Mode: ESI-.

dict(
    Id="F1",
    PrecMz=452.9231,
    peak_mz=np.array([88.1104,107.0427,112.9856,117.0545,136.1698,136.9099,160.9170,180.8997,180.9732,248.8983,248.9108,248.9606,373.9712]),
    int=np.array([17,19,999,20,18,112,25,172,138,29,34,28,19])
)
Likely inorganic or metal-containing ion. Estimated probability 0.80. RT 17 s. Energy setting: 30.

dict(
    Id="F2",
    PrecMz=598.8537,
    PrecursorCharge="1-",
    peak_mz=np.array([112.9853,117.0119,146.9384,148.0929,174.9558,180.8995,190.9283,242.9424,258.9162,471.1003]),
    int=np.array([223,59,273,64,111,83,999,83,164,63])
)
Likely inorganic or metal-containing ion. Estimated probability 0.80. RT 19 s. Energy setting: 30.

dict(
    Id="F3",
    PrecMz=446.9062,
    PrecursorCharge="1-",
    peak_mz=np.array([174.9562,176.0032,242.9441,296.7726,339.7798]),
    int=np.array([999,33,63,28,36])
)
Likely inorganic or metal-containing ion. Estimated probability 0.65. RT 15 s. Energy setting: 30.

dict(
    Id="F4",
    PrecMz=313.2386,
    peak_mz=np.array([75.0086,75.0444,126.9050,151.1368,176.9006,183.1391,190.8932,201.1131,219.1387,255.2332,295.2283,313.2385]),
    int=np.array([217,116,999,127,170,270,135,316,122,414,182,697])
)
Composition C18H33O4-; not identified further. This scan alone may not settle the call. RT 20 s. Energy setting: 30.

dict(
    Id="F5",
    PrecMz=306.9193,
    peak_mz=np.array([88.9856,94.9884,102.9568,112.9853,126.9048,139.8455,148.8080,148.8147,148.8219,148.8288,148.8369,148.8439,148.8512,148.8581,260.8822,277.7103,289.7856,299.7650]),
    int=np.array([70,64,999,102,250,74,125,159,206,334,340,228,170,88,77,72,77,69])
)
Likely inorganic or metal-containing ion. Estimated probability 0.80. RT 20 s. Energy setting: 30.

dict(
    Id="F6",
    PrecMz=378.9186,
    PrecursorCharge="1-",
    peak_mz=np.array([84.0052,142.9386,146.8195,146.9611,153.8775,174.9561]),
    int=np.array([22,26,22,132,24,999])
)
Likely inorganic or metal-containing ion. Estimated probability 0.65. RT 20 s. Energy setting: 30.

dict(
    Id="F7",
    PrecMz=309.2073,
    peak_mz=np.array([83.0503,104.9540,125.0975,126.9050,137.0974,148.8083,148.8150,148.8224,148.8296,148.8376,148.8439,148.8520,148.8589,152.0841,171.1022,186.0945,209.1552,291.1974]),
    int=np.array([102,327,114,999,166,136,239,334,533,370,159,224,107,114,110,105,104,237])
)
Composition C18H29O4-; not identified further. Much of the strong signal is not assigned to this ion. The spectrum may be mixed. RT 19 s. Energy setting: 30.

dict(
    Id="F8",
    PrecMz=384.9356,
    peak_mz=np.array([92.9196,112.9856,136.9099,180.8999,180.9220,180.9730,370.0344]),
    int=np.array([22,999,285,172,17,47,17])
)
Probably not a sample metabolite as such: salt cluster ion, C6O6F9Na2-. Estimated probability 0.94. RT 17 s. Energy setting: 30.

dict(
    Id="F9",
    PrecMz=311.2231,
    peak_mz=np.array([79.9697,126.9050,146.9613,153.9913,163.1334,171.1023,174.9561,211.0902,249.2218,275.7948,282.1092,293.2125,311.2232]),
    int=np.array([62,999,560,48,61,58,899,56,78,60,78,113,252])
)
Ion C18H31O4-, likely [M-H]- of C18H32O4; structure open. Much of the strong signal is not assigned to this ion. The spectrum may be mixed. RT 18 s. Energy setting: 30.

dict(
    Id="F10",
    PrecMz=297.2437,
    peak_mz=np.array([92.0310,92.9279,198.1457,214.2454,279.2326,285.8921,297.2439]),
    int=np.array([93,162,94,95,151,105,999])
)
Tentative composition C18H33O3-. RT 20 s. Energy setting: 30.

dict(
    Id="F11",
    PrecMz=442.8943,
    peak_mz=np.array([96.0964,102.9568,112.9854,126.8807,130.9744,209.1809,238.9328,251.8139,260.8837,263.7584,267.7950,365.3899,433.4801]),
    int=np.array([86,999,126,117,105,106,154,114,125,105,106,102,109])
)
Likely inorganic or metal-containing ion. Estimated probability 0.65. RT 15 s. Energy setting: 30.

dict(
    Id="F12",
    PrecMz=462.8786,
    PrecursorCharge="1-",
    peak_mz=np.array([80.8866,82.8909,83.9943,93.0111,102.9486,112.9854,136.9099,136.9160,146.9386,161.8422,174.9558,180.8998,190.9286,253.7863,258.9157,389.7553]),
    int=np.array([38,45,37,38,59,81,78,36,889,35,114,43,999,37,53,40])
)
Likely inorganic or metal-containing ion. Estimated probability 0.80. RT 18 s. Energy setting: 30.

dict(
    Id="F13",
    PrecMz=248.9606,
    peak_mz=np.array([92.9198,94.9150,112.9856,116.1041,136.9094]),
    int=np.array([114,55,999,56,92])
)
Likely inorganic or metal-containing ion. This scan alone may not settle the call. Estimated probability 0.78. RT 17 s. Energy setting: 30.

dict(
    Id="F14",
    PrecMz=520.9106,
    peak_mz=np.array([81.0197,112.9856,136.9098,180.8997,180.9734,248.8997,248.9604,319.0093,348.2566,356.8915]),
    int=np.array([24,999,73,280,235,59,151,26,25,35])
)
Likely inorganic or metal-containing ion. Estimated probability 0.80. RT 18 s. Energy setting: 30.

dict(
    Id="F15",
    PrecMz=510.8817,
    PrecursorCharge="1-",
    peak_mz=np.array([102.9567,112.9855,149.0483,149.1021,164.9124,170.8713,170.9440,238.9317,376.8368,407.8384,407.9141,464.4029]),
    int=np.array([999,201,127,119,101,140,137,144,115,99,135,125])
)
Likely inorganic or metal-containing ion. Estimated probability 0.80. RT 18 s. Energy setting: 30.

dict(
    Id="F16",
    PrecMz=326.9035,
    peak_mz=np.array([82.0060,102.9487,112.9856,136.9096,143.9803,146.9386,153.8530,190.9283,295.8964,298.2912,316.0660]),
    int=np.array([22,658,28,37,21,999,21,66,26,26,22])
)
Likely inorganic or metal-containing ion. Estimated probability 0.80. RT 17 s. Energy setting: 30.

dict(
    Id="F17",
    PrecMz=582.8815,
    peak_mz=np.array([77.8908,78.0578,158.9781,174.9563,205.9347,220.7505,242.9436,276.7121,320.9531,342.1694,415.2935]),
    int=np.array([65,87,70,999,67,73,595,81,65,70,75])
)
Likely inorganic or metal-containing ion. Estimated probability 0.65. RT 15 s. Energy setting: 30.

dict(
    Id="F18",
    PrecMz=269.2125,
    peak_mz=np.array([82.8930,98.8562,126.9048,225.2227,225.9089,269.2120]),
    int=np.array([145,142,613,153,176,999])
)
Composition C16H29O3-; not identified further. This scan alone may not settle the call. RT 18 s. Energy setting: 30.

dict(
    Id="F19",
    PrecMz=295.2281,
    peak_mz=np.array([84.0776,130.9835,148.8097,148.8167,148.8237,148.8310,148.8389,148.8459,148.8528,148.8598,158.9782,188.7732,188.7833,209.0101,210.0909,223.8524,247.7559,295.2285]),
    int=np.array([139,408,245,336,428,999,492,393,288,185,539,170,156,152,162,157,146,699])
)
Likely inorganic or metal-containing ion. Estimated probability 0.80. RT 18 s. Energy setting: 30.

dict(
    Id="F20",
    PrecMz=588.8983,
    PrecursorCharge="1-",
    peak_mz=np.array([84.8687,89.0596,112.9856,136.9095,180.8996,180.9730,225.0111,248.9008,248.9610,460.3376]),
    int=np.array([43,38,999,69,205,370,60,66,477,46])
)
Likely inorganic or metal-containing ion. Estimated probability 0.80. RT 20 s. Energy setting: 30.

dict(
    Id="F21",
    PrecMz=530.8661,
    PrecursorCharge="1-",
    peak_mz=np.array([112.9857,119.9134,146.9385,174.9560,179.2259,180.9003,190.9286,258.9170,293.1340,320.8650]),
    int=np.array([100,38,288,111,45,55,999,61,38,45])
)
Likely inorganic or metal-containing ion. Estimated probability 0.80. RT 18 s. Energy setting: 30.

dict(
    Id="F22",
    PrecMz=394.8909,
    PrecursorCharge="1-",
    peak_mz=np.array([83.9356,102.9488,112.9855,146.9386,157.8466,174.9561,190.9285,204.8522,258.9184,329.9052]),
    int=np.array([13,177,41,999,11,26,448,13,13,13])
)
Likely inorganic or metal-containing ion. Estimated probability 0.80. RT 16 s. Energy setting: 30.

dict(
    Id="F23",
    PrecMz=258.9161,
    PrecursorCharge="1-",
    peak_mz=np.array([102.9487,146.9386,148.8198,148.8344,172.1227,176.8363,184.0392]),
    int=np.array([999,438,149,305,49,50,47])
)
Likely inorganic or metal-containing ion. Estimated probability 0.80. RT 19 s. Energy setting: 30.

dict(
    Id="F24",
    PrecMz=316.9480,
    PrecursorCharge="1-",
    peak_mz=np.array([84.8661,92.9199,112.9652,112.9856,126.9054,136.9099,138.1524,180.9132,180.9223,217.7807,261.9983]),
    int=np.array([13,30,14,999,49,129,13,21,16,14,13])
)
Likely inorganic or metal-containing ion. Estimated probability 0.80. RT 16 s. Energy setting: 30.

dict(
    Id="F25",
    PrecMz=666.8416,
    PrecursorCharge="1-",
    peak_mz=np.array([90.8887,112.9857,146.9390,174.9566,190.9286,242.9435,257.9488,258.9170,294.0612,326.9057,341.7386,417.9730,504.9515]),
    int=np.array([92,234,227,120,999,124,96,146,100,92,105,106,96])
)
Likely inorganic or metal-containing ion. Estimated probability 0.80. RT 15 s. Energy setting: 30.

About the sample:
Species: Helicoverpa armigera
Mass spectrometer: Thermo Fusion Tribrid Orbitrap
Study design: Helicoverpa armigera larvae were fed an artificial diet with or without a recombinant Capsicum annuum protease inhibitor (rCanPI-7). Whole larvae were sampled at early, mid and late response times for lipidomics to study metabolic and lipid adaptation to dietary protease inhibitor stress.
This injection: time: mid response (12-24 h); material: whole larvae; medium: artificial diet; treatment: artificial diet with rCanPI-7 protease inhibitor; method: negative mode
Data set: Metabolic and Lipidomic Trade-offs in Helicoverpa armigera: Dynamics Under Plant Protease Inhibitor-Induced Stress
